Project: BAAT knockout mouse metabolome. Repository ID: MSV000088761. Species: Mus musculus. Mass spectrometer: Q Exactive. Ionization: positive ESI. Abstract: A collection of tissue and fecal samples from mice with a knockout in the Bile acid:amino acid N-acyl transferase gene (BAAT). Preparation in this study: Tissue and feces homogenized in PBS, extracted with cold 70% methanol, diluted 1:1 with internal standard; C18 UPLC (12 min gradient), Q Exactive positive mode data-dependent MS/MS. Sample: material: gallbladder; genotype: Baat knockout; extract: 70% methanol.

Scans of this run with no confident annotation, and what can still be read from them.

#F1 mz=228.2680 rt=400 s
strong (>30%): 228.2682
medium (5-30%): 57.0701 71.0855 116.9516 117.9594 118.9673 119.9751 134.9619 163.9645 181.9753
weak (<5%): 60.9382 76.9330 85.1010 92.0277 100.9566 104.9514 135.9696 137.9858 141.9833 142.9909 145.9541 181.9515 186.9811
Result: Best ion formula, uncertain: C15H34N+.

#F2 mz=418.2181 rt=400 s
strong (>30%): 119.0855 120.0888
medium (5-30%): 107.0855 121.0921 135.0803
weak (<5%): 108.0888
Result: Small ions: 135.0803 C9H11O+, 119.0855 C9H11+, 107.0855 C8H11+. Formula candidates: C18H32N3O8+ (79% of fragment height).

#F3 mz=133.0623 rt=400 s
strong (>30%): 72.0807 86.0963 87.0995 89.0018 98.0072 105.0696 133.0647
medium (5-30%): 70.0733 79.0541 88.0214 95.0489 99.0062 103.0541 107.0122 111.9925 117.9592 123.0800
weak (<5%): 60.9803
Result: Small ions: 95.0489 C6H7O+, 79.0541 C6H7+.

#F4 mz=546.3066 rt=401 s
strong (>30%): 119.0855 [C9H11+] 395.2922 413.3029 466.3508 [C27H48NO5+ loss of SO3]
medium (5-30%): 55.0545 [C4H7+] 69.0698 [C5H9+] 81.0698 [C6H9+] 86.0962 93.0698 [C7H9+] 95.0850 [C7H11+] 107.0855 [C8H11+] 109.1011 [C8H13+] 130.1588 131.0850 [C10H11+] 132.1021 132.1131 133.1004 [C10H13+] 135.0800 [C9H11O+] 145.1010 [C11H13+] 157.1008 [C12H13+] 159.1170 [C12H15+] 225.1639 [C17H21+] 253.1931 254.2980 415.2098 513.6794
weak (<5%): 79.0545 [C6H7+] 91.0658 97.1009 [C7H13+] 120.9382 121.1012 [C9H13+] 143.0862 [C11H11+] 173.1333 199.1491 223.1476 [C17H19+] 395.3332 [C25H47OS+]
Result: Best ion formula, uncertain: C27H48NO8S+. A better scan would help confirm this.

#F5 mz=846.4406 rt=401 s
strong (>30%): 119.0854 [C9H11+]
medium (5-30%): 69.0334 [C4H5O+] 107.0854 [C8H11+] 135.0803 [C9H11O+] 415.2103 [C24H31O6+]
Result: Tentatively Eplerenone, COC(=O)C1CC2=CC(=O)CCC2(C)C23OC2CC2(C)C(CCC24CCC(=O)O4)C13 or a related isomer (C24H30O6, [2M+NH4]+). Another ion of the same compound would help confirm this.

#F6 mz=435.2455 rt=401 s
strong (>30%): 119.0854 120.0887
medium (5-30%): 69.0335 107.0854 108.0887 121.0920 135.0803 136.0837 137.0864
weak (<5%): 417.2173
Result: Small ions: 135.0803 C9H11O+, 119.0854 C9H11+, 107.0854 C8H11+, 69.0335 C4H5O+. Formula candidates: C18H35N4O8+ (72% of fragment height).

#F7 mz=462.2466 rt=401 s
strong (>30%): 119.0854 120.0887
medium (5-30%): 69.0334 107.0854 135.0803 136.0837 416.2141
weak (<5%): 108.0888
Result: Small ions: 135.0803 C9H11O+, 119.0854 C9H11+, 107.0854 C8H11+, 69.0334 C4H5O+.

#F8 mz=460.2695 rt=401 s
strong (>30%): 119.0854 [C9H11+]
medium (5-30%): 69.0334 [C4H5O+] 107.0854 [C8H11+] 135.0803 [C9H11O+] 415.2101 [C24H31O6+ loss of C2H7N]
weak (<5%): 281.1377 [C15H21O5+]
Result: Best ion formula, uncertain: C26H38NO6+. A better scan would help confirm this.
